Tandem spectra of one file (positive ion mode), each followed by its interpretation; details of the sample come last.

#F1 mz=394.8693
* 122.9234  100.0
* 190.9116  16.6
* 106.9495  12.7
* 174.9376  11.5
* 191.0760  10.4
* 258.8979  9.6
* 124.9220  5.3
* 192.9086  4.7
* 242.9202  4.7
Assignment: Reads as inorganic or metal-containing ion. (p = 0.80). Observed at 1.2 min.

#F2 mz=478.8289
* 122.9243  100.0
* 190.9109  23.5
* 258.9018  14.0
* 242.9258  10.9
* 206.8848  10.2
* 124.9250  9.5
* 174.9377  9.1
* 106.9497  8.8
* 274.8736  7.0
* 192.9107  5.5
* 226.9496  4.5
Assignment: Reads as inorganic or metal-containing ion. (p = 0.80). Observed at 1.2 min.

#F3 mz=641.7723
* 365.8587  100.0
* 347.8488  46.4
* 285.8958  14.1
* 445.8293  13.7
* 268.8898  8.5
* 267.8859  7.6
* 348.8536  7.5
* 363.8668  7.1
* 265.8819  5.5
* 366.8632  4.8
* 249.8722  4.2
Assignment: Reads as inorganic or metal-containing ion. (p = 0.80). Observed at 4.2 min.

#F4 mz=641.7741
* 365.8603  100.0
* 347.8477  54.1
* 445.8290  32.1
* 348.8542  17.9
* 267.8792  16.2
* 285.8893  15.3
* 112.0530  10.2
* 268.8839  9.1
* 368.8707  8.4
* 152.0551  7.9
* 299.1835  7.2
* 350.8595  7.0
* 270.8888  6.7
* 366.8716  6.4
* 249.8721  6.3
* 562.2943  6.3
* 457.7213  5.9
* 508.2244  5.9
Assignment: Reads as inorganic or metal-containing ion. (p = 0.80). Observed at 4.8 min.

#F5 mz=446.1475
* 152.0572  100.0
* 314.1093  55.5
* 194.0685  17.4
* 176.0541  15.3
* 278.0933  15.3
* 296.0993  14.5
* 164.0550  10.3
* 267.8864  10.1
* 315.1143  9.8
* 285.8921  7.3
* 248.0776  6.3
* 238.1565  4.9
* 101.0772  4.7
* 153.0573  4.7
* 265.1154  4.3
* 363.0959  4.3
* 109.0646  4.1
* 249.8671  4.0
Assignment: Ranked ion formulas (unconfirmed): C21H25N3O6P+ (85% of fragment height). Observed at 5.1 min.

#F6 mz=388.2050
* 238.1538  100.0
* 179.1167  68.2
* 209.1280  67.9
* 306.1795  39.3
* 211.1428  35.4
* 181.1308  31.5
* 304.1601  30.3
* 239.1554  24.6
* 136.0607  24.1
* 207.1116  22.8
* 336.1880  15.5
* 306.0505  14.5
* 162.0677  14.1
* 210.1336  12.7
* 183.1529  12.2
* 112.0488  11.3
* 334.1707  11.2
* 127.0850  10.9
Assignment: Losses from the precursor: 3 H2O to 334.1707. Fragments with one fitting formula: 112.0488 C4H6N3O+. Ranked ion formulas (unconfirmed): C17H30N3O7+ (87% of fragment height). Observed at 6.2 min.

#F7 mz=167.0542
* 151.0229  100.0 (C4H7O6+ (loss of CH4))
* 133.0116  54.0 (C4H5O5+ (loss of CH6O))
* 134.0100  14.9
* 167.0531  10.6 (C5H11O6+ precursor)
* 137.1058  9.4
* 122.9953  8.4
* 118.0302  6.9
* 165.0253  6.9
* 150.0544  6.7
* 119.0367  6.4
* 94.9722  5.7
* 131.0399  5.1
Assignment: Best ion formula, uncertain: C5H11O6+. A better scan would help confirm this. (p = 0.81). Observed at 9.4 min.

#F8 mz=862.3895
* 326.1692  100.0
* 263.1380  98.6
* 372.1530  51.8
* 471.2270  34.0
* 600.2667  31.6
* 169.1323  28.1
* 443.2263  23.5
* 264.1400  21.6
* 327.1743  20.7
* 472.2262  19.5
* 588.3007  19.4
* 166.0863  14.7 (C9H12NO2+)
* 197.1349  12.8
* 373.1479  10.3
* 298.1798  8.9
* 601.2747  8.9
* 265.1491  8.5 (C9H21N4O5+)
* 209.0903  8.2
Assignment: Likely formula C43H55N7O12 ([M+H]+, ion C43H56N7O12+). (p = 0.77). Observed at 9.7 min.

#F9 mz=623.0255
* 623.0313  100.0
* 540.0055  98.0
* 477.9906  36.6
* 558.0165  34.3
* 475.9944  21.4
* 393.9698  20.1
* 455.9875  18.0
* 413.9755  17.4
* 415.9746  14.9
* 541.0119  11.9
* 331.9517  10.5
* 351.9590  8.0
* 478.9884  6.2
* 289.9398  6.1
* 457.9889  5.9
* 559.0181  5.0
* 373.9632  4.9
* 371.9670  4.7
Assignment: Reads as inorganic or metal-containing ion. (p = 0.80). Observed at 10.0 min.

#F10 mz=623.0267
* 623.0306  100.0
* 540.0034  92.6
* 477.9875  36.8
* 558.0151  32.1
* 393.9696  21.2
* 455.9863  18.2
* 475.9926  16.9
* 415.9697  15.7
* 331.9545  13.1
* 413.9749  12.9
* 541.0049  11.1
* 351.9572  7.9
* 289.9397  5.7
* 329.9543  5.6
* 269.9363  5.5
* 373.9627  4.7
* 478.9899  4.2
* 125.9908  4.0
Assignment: Reads as inorganic or metal-containing ion. (p = 0.80). Observed at 10.4 min.

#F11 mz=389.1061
* 225.0435  100.0 (C13H6FN2O+ (loss of C7H10F2O2))
* 299.0614  68.0
* 223.0630  49.1
* 224.0658  31.6
* 226.0444  20.6
* 387.2257  14.6
* 207.0320  14.4
* 167.0531  12.1 (C6H9F2O3+)
* 283.0440  10.8
* 152.0555  10.7
* 300.0631  10.7
* 209.0229  10.5
* 245.0328  9.0
* 169.0491  8.8 (C6H8F3O2+)
* 305.0224  8.8
* 128.0650  8.7
* 227.0374  8.3
* 231.0708  8.1 (C13H9F2N2+ (loss of C7H7FO3))
Assignment: Best ion formula, uncertain: C20H16F3N2O3+. A better scan would help confirm this. (p = 0.66). Observed at 11.3 min.
Ranked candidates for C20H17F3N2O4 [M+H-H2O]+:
  floctafenine, O=C(OCC(O)CO)c1ccccc1Nc1ccnc2c(C(F)(F)F)cccc12, p=0.14
  none of these, p=0.86

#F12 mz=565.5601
* 310.3099  100.0 (C20H40NO+)
* 282.2775  80.9 (C18H36NO+)
* 283.2820  30.1
* 299.3001  21.1
* 327.3362  15.4 (C20H43N2O+)
* 309.3262  13.5 (C20H41N2+)
* 311.3127  13.2
* 120.0809  10.5 (C8H10N+)
* 242.0526  9.0
* 172.0720  8.8
* 312.3230  6.9 (C20H42NO+)
* 211.1363  6.7
* 285.0171  6.2
* 321.0786  5.5
* 242.1401  5.5
* 497.2686  5.4
* 123.0715  5.3
* 521.2436  5.2
Assignment: Tentatively N-[2-(hexadecanoylamino)ethyl]octadecanamide, CCCCCCCCCCCCCCCCCC(=O)NCCNC(=O)CCCCCCCCCCCCCCC or a related isomer (C36H72N2O2, [M+H]+). A better scan would help confirm this. (p = 0.64). Observed at 11.6 min.
Ranked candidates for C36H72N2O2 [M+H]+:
  N-[2-(hexadecanoylamino)ethyl]octadecanamide, CCCCCCCCCCCCCCCCCC(=O)NCCNC(=O)CCCCCCCCCCCCCCC, p=0.64
  none of these, p=0.36

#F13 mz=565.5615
* 282.2771  100.0 (C18H36NO+)
* 310.3097  76.8 (C20H40NO+)
* 327.3334  24.1 (C20H43N2O+)
* 311.3123  12.2
* 309.3263  11.7 (C20H41N2+)
* 283.2827  10.6
* 281.2897  8.5
* 299.2960  7.4 (C19H39O2+)
* 120.0778  6.2
* 300.3050  6.1
* 328.3421  6.0
* 174.1374  5.7
* 312.3168  5.6
* 519.2380  5.4
* 233.1236  5.3
* 349.2703  4.9
* 312.6922  4.9
* 299.7109  4.6
Assignment: Tentatively N-[2-(hexadecanoylamino)ethyl]octadecanamide, CCCCCCCCCCCCCCCCCC(=O)NCCNC(=O)CCCCCCCCCCCCCCC or a related isomer (C36H72N2O2, [M+H]+). A better scan would help confirm this. (p = 0.66). Observed at 11.6 min.
Ranked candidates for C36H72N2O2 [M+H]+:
  N-[2-(hexadecanoylamino)ethyl]octadecanamide, CCCCCCCCCCCCCCCCCC(=O)NCCNC(=O)CCCCCCCCCCCCCCC, p=0.66
  none of these, p=0.34

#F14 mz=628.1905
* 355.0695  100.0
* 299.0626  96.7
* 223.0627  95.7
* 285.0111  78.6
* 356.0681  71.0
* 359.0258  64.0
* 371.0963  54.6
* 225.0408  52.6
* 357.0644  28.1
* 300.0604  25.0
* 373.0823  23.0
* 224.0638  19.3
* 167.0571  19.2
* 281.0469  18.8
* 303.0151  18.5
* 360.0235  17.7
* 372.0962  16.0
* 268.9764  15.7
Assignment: Reads as siloxane background ion. (p = 0.95). Observed at 12.4 min.

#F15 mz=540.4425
* 282.2795  100.0 (C18H36NO+)
* 283.2794  53.0
* 177.1107  21.0
* 327.1961  18.0
* 133.0818  17.1
* 299.2968  14.7
* 140.0695  9.0
* 461.2843  8.9
* 463.2762  7.7
* 485.3085  7.4
* 132.0461  7.3
* 147.0623  6.9
* 119.0451  6.8
* 465.2889  6.8
* 290.9788  6.7
* 281.2953  6.0
* 462.2698  5.6
* 303.1595  5.4
Assignment: Best ion formula, uncertain: C28H62NO8+. The call may need more than this one scan. (p = 0.52). Observed at 12.4 min.

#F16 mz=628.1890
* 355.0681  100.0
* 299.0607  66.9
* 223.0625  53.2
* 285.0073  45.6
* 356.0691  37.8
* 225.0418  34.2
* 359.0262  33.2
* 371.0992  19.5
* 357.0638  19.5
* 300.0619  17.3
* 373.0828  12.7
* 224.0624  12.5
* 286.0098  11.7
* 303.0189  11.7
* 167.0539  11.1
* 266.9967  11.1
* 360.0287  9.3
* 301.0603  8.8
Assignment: Reads as siloxane background ion. (p = 0.95). Observed at 12.4 min.

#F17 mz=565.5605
* 310.3123  100.0 (C20H40NO+)
* 282.2808  65.8 (C18H36NO+)
* 281.2930  28.5 (C18H37N2+)
* 327.3350  19.6 (C20H43N2O+)
* 311.3124  10.6
* 283.2853  10.1
* 309.3304  8.5
* 299.3046  6.8 (C18H39N2O+)
* 109.0287  6.8 (C6H5O2+)
* 132.0954  6.7
* 395.2735  6.2
* 283.2566  6.1
* 159.1306  5.9
* 139.0742  5.7 (C8H11O2+)
* 300.3069  5.5
* 268.0967  5.2
* 426.1709  5.2
* 235.0947  5.1
Assignment: Tentatively N-[2-(hexadecanoylamino)ethyl]octadecanamide, CCCCCCCCCCCCCCCCCC(=O)NCCNC(=O)CCCCCCCCCCCCCCC or a related isomer (C36H72N2O2, [M+H]+). A better scan would help confirm this. (p = 0.62). Observed at 12.5 min.
Ranked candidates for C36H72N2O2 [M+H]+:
  N-[2-(hexadecanoylamino)ethyl]octadecanamide, CCCCCCCCCCCCCCCCCC(=O)NCCNC(=O)CCCCCCCCCCCCCCC, p=0.62
  none of these, p=0.38

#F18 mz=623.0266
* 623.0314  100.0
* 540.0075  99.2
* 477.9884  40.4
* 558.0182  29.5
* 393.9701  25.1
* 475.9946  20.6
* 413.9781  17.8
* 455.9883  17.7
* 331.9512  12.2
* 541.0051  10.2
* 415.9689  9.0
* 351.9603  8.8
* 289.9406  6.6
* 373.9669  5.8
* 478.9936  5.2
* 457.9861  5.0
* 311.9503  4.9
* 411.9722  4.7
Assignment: Reads as inorganic or metal-containing ion. (p = 0.80). Observed at 12.5 min.

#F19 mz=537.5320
* 282.2789  100.0 (C18H36NO+)
* 283.2816  18.1
* 299.3043  15.1 (C18H39N2O+)
* 281.2942  14.2 (C18H37N2+)
* 461.2768  6.6
* 300.3080  4.7
Assignment: Tentatively N-[2-(hexadecanoylamino)ethyl]hexadecanamide, CCCCCCCCCCCCCCCC(=O)NCCNC(=O)CCCCCCCCCCCCCCC or a related isomer (C34H68N2O2, [M+H]+). Likely class: Fatty Acyls. (p = 0.65). Observed at 12.6 min.
Ranked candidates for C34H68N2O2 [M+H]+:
  N-[2-(hexadecanoylamino)ethyl]hexadecanamide, CCCCCCCCCCCCCCCC(=O)NCCNC(=O)CCCCCCCCCCCCCCC, p=0.65
  none of these, p=0.35

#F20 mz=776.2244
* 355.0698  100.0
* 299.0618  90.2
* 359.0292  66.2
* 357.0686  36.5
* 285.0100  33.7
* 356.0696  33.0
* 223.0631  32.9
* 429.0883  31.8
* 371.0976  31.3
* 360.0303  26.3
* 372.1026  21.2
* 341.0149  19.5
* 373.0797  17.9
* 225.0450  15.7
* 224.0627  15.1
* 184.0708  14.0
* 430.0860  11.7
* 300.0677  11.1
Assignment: Reads as siloxane background ion. (p = 0.95). Observed at 12.7 min.

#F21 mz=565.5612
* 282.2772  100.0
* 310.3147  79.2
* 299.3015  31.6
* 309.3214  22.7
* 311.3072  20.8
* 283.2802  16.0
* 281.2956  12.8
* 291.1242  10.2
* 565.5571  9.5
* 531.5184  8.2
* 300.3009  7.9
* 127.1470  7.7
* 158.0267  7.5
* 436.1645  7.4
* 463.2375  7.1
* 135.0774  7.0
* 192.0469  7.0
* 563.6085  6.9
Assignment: Ion formula C36H73N2O2+; adduct and structure open. A better scan would help confirm this. Observed at 12.7 min.

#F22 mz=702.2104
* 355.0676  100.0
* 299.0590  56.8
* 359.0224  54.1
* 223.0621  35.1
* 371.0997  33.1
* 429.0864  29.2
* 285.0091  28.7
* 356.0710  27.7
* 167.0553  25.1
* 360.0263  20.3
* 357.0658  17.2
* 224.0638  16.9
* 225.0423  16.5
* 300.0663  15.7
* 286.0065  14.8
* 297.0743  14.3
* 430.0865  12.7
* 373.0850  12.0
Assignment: Reads as siloxane background ion. (p = 0.95). Observed at 12.8 min.

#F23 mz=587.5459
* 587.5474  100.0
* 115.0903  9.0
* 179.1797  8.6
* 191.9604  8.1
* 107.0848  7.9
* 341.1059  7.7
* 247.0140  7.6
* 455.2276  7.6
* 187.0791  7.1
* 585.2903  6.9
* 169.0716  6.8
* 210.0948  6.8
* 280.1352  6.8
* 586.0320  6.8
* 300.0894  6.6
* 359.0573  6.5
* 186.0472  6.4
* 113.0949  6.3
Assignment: Ion formula C36H72N2NaO2+; adduct and structure open. This ion alone may not settle the call. Observed at 13.0 min.

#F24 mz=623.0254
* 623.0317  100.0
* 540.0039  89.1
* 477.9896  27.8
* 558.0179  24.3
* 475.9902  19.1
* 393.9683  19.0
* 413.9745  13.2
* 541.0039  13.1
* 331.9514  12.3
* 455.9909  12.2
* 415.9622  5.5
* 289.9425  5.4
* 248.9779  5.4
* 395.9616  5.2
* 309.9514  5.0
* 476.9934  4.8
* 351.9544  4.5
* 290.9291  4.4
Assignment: Reads as inorganic or metal-containing ion. (p = 0.80). Observed at 13.1 min.

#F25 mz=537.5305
* 282.2782  100.0 (C18H36NO+)
* 281.2948  25.6 (C18H37N2+)
* 283.2827  19.1
* 299.3040  14.9 (C18H39N2O+)
* 193.0933  4.9
Assignment: Tentatively N-[2-(hexadecanoylamino)ethyl]hexadecanamide, CCCCCCCCCCCCCCCC(=O)NCCNC(=O)CCCCCCCCCCCCCCC or a related isomer (C34H68N2O2, [M+H]+). Likely class: Fatty Acyls. (p = 0.65). Observed at 13.1 min.
Ranked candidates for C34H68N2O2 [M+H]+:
  N-[2-(hexadecanoylamino)ethyl]hexadecanamide, CCCCCCCCCCCCCCCC(=O)NCCNC(=O)CCCCCCCCCCCCCCC, p=0.65
  none of these, p=0.35

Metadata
Organism listed for the study: Colostethus panamansis
Mass spectrometer: maXis
Sample: extract: ethyl acetate; setting: ventral skin; medium: R2A broth
Title: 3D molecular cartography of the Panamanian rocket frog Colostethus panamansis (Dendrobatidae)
Tags: Colostethus panamansis, 3D molecular cartography, skin-associated bacteria
MassIVE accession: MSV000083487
